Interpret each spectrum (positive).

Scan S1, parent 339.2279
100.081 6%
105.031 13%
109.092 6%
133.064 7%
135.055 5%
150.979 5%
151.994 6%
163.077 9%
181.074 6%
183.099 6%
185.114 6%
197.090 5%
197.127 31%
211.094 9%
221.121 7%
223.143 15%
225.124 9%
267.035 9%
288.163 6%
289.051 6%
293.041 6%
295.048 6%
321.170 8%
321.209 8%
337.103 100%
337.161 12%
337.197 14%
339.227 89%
Tentative composition C16H32N2NaO4+. This ion alone may not settle the call. It comes off at 3.9 min.

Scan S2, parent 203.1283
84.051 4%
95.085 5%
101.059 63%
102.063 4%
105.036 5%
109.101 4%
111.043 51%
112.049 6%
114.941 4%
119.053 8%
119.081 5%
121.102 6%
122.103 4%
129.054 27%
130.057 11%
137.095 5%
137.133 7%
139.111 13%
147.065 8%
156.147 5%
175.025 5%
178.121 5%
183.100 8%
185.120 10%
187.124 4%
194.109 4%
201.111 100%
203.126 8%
Tentative composition C10H19O4+. This scan alone may not settle the call. (p = 0.51). It comes off at 3.5 min.
Assigned peaks: 95.085 C7H11+; 101.059 C5H9O2+; 109.101 C8H13+ (C2H6O4 lost); 111.043 C6H7O2+ (C4H12O2 lost); 121.102 C9H13+ (CH6O4 lost); 129.054 C6H9O3+ (C4H10O lost); 137.095 C9H13O+ (CH6O3 lost); 139.111 C9H15O+ (CH2O2 + H2O lost); 147.065 C6H11O4+ (C4H8 lost); 203.126 C10H19O4+ (precursor)

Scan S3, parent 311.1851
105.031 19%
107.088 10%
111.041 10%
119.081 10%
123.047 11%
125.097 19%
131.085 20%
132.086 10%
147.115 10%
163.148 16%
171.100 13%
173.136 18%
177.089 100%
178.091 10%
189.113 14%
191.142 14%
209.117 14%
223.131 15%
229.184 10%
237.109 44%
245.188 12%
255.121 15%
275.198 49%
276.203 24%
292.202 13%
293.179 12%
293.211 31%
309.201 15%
Tentative composition C17H27O5+. (p = 0.63). It comes off at 4.8 min.
Assigned peaks: 105.031 C7H5O+; 125.097 C8H13O+; 131.085 C10H11+; 147.115 C11H15+; 163.148 C12H19+; 171.100 C9H15O3+; 177.089 C11H13O2+; 189.113 C9H17O4+; 191.142 C13H19O+; 209.117 C12H17O3+; 223.131 C13H19O3+ (C4H8O2 lost); 237.109 C13H17O4+ (C4H10O lost); 255.121 C13H19O5+ (C4H8 lost)

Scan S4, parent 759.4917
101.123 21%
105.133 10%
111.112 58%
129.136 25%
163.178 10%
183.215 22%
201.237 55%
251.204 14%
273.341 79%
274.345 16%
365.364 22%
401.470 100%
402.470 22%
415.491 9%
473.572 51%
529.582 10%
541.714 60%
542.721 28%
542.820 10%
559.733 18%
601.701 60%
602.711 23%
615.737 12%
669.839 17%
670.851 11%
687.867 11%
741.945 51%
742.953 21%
Tentative composition C40H71O13+. This ion alone may not settle the call. Some main peaks are unassigned, so the spectrum may be mixed. It comes off at 7.8 min.

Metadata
Species: Homo sapiens
Mass spectrometer: maXis
Material: skin swab
Study: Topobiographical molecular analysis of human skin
